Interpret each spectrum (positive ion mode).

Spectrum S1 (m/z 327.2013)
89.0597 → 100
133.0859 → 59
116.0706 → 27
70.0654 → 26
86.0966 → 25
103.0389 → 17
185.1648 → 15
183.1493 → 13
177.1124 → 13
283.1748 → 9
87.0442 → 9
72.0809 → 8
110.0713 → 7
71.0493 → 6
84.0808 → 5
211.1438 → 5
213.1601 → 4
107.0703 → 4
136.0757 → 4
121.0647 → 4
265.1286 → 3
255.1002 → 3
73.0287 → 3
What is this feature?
Small ions: 116.0706 C5H10NO2+, 110.0713 C5H8N3+, 103.0389 C4H7O3+, 89.0597 C4H9O2+, 87.0442 C4H7O2+, 86.0966 C5H12N+, 84.0808 C5H10N+, 72.0809 C4H10N+, 71.0493 C4H7O+, 70.0654 C4H8N+. Possible markers: 89.0597 (polyethylene glycol unit), 86.0966 (leucine or isoleucine immonium), 70.0654 (proline immonium). It comes off at 1.9 min.

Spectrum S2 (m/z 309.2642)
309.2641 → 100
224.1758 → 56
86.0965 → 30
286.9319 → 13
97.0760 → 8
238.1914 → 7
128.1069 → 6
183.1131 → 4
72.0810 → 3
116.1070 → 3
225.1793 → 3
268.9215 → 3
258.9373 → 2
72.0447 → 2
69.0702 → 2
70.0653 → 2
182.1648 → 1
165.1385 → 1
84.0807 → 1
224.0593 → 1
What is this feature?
Small ions: 128.1069 C7H14NO+, 116.1070 C6H14NO+, 97.0760 C5H9N2+, 86.0965 C5H12N+, 72.0810 C4H10N+. Possible markers: 86.0965 (leucine or isoleucine immonium). Candidate ion formulas, none certain: C17H33N4O+ 0.16. It comes off at 2.0 min.

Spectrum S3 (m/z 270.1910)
103.0753 → 100 (C5H11O2+ from *CCOCCOC)
89.0597 → 71 (C4H9O2+)
59.0496 → 69 (C3H7O+)
253.1647 → 48 (C11H25O6+ (loss of NH3))
133.0859 → 40
147.1016 → 27 (C7H15O3+ from *CCOCCOCCOC)
86.0964 → 15
84.0808 → 12
205.0971 → 11
134.0969 → 11
178.0859 → 9
110.0714 → 9
70.0654 → 9
72.0811 → 8
251.1477 → 7
177.1118 → 6 (C8H17O4+ (loss of C3H11NO2))
161.1075 → 5
206.1004 → 5
179.0904 → 5
253.0323 → 4
242.1976 → 4
157.1086 → 4
219.0189 → 4
84.9600 → 4
230.0704 → 4
253.1902 → 3
156.0771 → 3
190.0870 → 3
Best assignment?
Likely 2,5,8,11,14-Pentaoxahexadecan-16-ol, COCCOCCOCCOCCOCCO (C11H24O6, [M+NH4]+). Likely class: Organooxygen compounds. Estimated probability 0.88. It comes off at 2.0 min.
Candidates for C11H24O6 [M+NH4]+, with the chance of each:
- 2,5,8,11,14-Pentaoxahexadecan-16-ol, COCCOCCOCCOCCOCCO, p=0.88
- other, p=0.12

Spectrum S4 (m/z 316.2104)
102.0914 → 100 (C5H12NO+)
316.2117 → 44 (precursor)
87.0441 → 24 (C4H7O2+)
123.1168 → 21 (C9H15+)
72.0810 → 15 (C4H10N+)
86.0965 → 10 (C5H12N+)
171.1492 → 10
116.0706 → 8 (C5H10NO2+)
81.0701 → 6 (C6H9+)
175.0965 → 6 (C8H15O4+)
62.0605 → 5 (C2H8NO+)
173.1287 → 5
115.0390 → 5 (C5H7O3+)
84.0809 → 4 (C5H10N+)
128.1070 → 4 (C7H14NO+)
259.1146 → 4
199.1441 → 4
149.0599 → 3
199.1804 → 3
70.0654 → 2
Best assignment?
Likely formula C16H29NO5 ([M+H]+, ion C16H30NO5+). Estimated probability 0.72. It comes off at 1.9 min.
Candidates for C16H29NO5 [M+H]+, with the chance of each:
- COC(=O)CCC(=O)OCCN1C(C)(C)CC(O)CC1(C)C, p=0.22
- CC1(C)CC(OC(=O)CCCC(=O)O)CC(C)(C)N1CCO (in silico), p=0.09
- C=C(CC(=O)OC)OOCCN1C(C)(C)CC(O)CC1(C)C, p=0.06
- other, p=0.63

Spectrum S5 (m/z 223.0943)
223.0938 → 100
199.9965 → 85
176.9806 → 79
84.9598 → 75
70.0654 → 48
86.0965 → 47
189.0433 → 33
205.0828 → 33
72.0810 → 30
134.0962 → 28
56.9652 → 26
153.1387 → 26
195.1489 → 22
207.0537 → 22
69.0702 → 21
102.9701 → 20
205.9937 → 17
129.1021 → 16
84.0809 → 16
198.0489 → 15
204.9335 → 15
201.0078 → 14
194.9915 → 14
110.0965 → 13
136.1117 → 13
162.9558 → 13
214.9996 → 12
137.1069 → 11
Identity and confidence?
Neutral losses: H2O to 205.0828. Small ions: 129.1021 C6H13N2O+, 86.0965 C5H12N+, 84.0809 C5H10N+, 72.0810 C4H10N+, 70.0654 C4H8N+, 69.0702 C5H9+. Possible markers: 86.0965 (leucine or isoleucine immonium), 84.0809 (lysine or pipecolate immonium), 70.0654 (proline immonium). It comes off at 1.9 min.

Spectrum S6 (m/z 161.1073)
144.0808 → 100 (C10H10N+ (loss of NH3))
84.9598 → 53
86.0965 → 16
102.9702 → 12
114.1278 → 11
139.0515 → 7
56.9652 → 6
145.0842 → 6
120.9808 → 6
69.0702 → 5 (C5H9+ (loss of C5H4N2))
100.0756 → 5
143.9969 → 5
120.0808 → 5 (C8H10N+ (loss of C2H3N))
113.9637 → 4
126.0438 → 3
87.0997 → 3
161.1073 → 2 (precursor)
134.0123 → 2
113.0359 → 2
138.0344 → 2
72.0810 → 2
125.9862 → 2
Identity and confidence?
Likely formula C10H12N2 ([M+H]+, ion C10H13N2+). Estimated probability 0.74. It comes off at 1.9 min.
Candidates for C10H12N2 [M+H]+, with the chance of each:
- Tryptamine, NCCc1c[nH]c2ccccc12, p=0.18
- other, p=0.82

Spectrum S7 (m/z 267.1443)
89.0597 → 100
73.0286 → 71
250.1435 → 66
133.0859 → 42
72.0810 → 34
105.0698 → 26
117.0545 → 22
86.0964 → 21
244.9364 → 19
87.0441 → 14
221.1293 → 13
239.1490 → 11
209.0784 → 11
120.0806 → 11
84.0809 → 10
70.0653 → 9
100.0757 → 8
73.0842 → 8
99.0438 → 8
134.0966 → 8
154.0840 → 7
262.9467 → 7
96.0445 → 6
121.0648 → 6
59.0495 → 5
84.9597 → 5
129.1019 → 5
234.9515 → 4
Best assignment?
Neutral losses: CO to 239.1490. Small ions: 134.0966 C9H12N+, 120.0806 C8H10N+, 117.0545 C5H9O3+, 100.0757 C5H10NO+, 96.0445 C5H6NO+, 89.0597 C4H9O2+, 87.0441 C4H7O2+, 86.0964 C5H12N+, 84.0809 C5H10N+, 73.0286 C3H5O2+, 72.0810 C4H10N+, 70.0653 C4H8N+, 59.0495 C3H7O+. Possible markers: 89.0597 (polyethylene glycol unit), 86.0964 (leucine or isoleucine immonium). Candidate ion formulas, none certain: C12H19N4O3+ 0.12. It comes off at 1.9 min.

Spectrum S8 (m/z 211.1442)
211.1444 → 100 (precursor)
86.0965 → 21 (C5H12N+)
111.0917 → 18 (C6H11N2+)
84.9598 → 16
148.1121 → 13 (C10H14N+ (loss of CH5NO2))
123.0417 → 11
201.0066 → 10
125.1073 → 10 (C7H13N2+ (loss of C4H6O2))
175.9556 → 8
56.9652 → 8
84.0809 → 8 (C5H10N+)
70.0654 → 7 (C4H8N+)
184.9605 → 6
189.0436 → 5
165.0070 → 5
105.0698 → 4 (C8H9+)
175.1235 → 4 (C11H15N2+ (loss of 2 H2O))
120.0809 → 4 (C8H10N+ (loss of C3H9NO2))
149.0602 → 3
194.1171 → 3 (C11H16NO2+ (loss of NH3))
69.0702 → 3 (C5H9+)
182.9968 → 3
124.0756 → 3 (C7H10NO+ (loss of C4H9NO))
102.9700 → 3
98.0602 → 3 (C5H8NO+)
105.0335 → 2 (C7H5O+)
59.0496 → 2 (C3H7O+)
161.9587 → 2
Which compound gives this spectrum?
Likely formula C11H15NO2 ([M+NH4]+, ion C11H19N2O2+). Estimated probability 0.74. It comes off at 1.9 min.

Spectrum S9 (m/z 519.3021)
116.0707 → 100 (C5H10NO2+)
393.2104 → 83
89.0597 → 62 (C4H9O2+)
207.1130 → 61 (C11H15N2O2+)
126.0551 → 58 (C6H8NO2+)
129.1021 → 58 (C6H13N2O+)
84.0809 → 57 (C5H10N+)
435.2604 → 50
320.1955 → 47
133.0857 → 41
173.1283 → 39 (C8H17N2O2+)
195.1497 → 38 (C11H19N2O+)
465.2709 → 38 (C23H37N4O6+ (loss of 3 H2O))
86.0966 → 34 (C5H12N+)
327.2008 → 34 (C14H31O8+)
70.0655 → 31 (C4H8N+)
350.2090 → 29 (C20H30O5+•)
303.1683 → 28
255.1332 → 28 (C12H19N2O4+)
138.0554 → 24 (C7H8NO2+)
144.0657 → 22 (C6H10NO3+)
394.2121 → 22
103.0391 → 22 (C4H7O3+)
204.0866 → 21 (C8H14NO5+)
483.2806 → 21 (C23H39N4O7+ (loss of 2 H2O))
84.0445 → 21 (C4H6NO+)
368.2180 → 20 (C18H30N3O5+)
333.1823 → 20
Identity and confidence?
Likely formula C23H42N4O9 ([M+H]+, ion C23H43N4O9+). A better scan would help confirm this. Estimated probability 0.74. It comes off at 2.0 min.

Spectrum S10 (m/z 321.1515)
303.1406 → 100 (C12H24NaO7+ (loss of H2O))
321.1519 → 64 (precursor)
72.0810 → 11
86.0965 → 6
304.1443 → 5
70.0654 → 4
299.0901 → 3
246.9708 → 2
235.0320 → 2
What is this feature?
Best ion formula, uncertain: C12H26NaO8+. Another ion of the same compound would help confirm this. Estimated probability 0.57. It comes off at 1.9 min.

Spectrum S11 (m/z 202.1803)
62.0605 → 100 (C2H8NO+)
184.1332 → 90
86.0965 → 67 (C5H12N+)
202.1801 → 63 (precursor)
84.9598 → 48
72.0811 → 44 (C4H10N+)
156.1384 → 39 (C9H18NO+ (loss of C2H6O))
157.0971 → 28
84.0809 → 28 (C5H10N+)
115.0866 → 25
123.1170 → 24 (C9H15+ (loss of C2H9NO2))
129.1022 → 20
102.0914 → 20 (C5H12NO+)
156.0769 → 18
57.0704 → 17 (C4H9+)
56.9652 → 16
156.1747 → 14 (C10H22N+ (loss of CH2O2))
70.0654 → 13 (C4H8N+)
110.0713 → 13
81.0700 → 11 (C6H9+)
120.0809 → 11
69.0701 → 10 (C5H9+)
184.9689 → 10
193.9456 → 8
102.9702 → 8
178.9767 → 8
128.1072 → 8 (C7H14NO+ (loss of C4H10O))
175.1190 → 8
Identity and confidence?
Likely formula C11H23NO2 ([M+H]+, ion C11H24NO2+). Estimated probability 0.80. It comes off at 1.9 min.
Candidates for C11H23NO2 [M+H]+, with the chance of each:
- 4-Hydroxy-1-(2-hydroxyethyl)-2,2,6,6-tetramethylpiperidine, CC1(C)CC(O)CC(C)(C)N1CCO, p=0.16
- N-(2-hydroxyethyl)nonanamide, CCCCCCCCC(=O)NCCO, p=0.07
- other, p=0.77

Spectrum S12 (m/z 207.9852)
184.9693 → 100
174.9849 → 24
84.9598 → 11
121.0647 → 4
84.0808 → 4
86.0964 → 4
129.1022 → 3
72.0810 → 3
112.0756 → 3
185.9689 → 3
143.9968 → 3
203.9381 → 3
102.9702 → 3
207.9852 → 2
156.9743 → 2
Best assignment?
Likely inorganic or metal-containing ion. Estimated probability 0.80. It comes off at 2.0 min.

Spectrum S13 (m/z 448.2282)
221.1286 → 100 (C12H17N2O2+)
249.1236 → 66
116.0705 → 65 (C5H10NO2+)
269.1490 → 62 (C13H21N2O4+)
86.0964 → 34 (C5H12N+)
251.1386 → 29 (C13H19N2O3+)
70.0653 → 27 (C4H8N+)
364.1884 → 27 (C18H26N3O5+ (loss of CH8O4))
401.1068 → 24
287.1601 → 21 (C13H23N2O5+)
174.0763 → 18 (C7H12NO4+)
297.1436 → 16 (C14H21N2O5+)
85.0398 → 15 (C3H5N2O+)
138.0550 → 15 (C7H8NO2+)
429.8536 → 14
402.1136 → 13
279.1339 → 13
72.0811 → 13 (C4H10N+)
144.0656 → 12 (C6H10NO3+)
448.2222 → 12
85.0285 → 7 (C4H5O2+)
143.1179 → 7 (C7H15N2O+)
430.8492 → 6
270.1526 → 6
84.0808 → 5 (C5H10N+)
126.0545 → 5 (C6H8NO2+)
305.1683 → 5
315.1504 → 5
Best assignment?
Likely formula C19H33N3O9 ([M+H]+, ion C19H34N3O9+). Estimated probability 0.78. It comes off at 2.0 min.
Candidates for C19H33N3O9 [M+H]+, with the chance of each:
- CC(C)CC(NC(=O)CNCC(=O)C(O)C(O)C(O)CO)C(=O)N1CCCC1C(=O)O (in silico), p=0.12
- CCC(C)C(NC(=O)CNCC(=O)C(O)C(O)C(O)CO)C(=O)N1CCCC1C(=O)O (in silico), p=0.05
- other, p=0.83

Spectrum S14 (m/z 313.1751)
313.1755 → 100 (precursor)
87.0441 → 23 (C4H7O2+)
89.0597 → 22 (C4H9O2+)
86.0965 → 22 (C5H12N+)
227.1393 → 18 (C11H19N2O3+ (loss of C4H6O2))
101.0598 → 17 (C5H9O2+)
133.0857 → 14
70.0654 → 12 (C4H8N+)
84.0807 → 11 (C5H10N+)
103.0392 → 10 (C4H7O3+)
181.0976 → 9 (C9H13N2O2+)
143.1180 → 9 (C7H15N2O+)
248.9007 → 8
73.0288 → 8 (C3H5O2+)
72.0812 → 8 (C4H10N+)
290.8969 → 6
308.9061 → 6
84.9599 → 6
131.0705 → 6 (C6H11O3+)
116.0709 → 5 (C5H10NO2+)
239.1497 → 5
97.0760 → 5 (C5H9N2+)
209.1281 → 5 (C11H17N2O2+)
232.9299 → 5
163.0970 → 5 (C7H15O4+)
83.0493 → 5 (C5H7O+)
110.0712 → 5
266.9106 → 5
Identity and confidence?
Likely formula C15H24N2O5 ([M+H]+, ion C15H25N2O5+). A better scan would help confirm this. Estimated probability 0.71. It comes off at 1.9 min.

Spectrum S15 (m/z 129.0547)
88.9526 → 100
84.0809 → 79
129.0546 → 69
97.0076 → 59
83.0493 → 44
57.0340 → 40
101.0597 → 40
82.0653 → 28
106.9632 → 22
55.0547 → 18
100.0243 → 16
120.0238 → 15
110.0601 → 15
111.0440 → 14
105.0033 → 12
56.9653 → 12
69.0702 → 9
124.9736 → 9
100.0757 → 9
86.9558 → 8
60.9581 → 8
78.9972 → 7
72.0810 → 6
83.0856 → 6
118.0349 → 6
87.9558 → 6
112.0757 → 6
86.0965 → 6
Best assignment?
Neutral losses: H2O to 111.0440, CO to 101.0597, CH2O2 to 83.0493, C2H2O3 to 55.0547. Small ions: 111.0440 C6H7O2+, 101.0597 C5H9O2+, 83.0493 C5H7O+, 69.0702 C5H9+, 57.0340 C3H5O+, 55.0547 C4H7+. It comes off at 1.9 min.

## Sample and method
Source: Homo sapiens
Acquired on: Q Exactive
Study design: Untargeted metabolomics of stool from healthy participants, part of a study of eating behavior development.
Method: C18 RP-UHPLC, Q Exactive, positive mode
Extract: ethanol-water (9:1)
Material: stool
Clinical group: healthy
Study: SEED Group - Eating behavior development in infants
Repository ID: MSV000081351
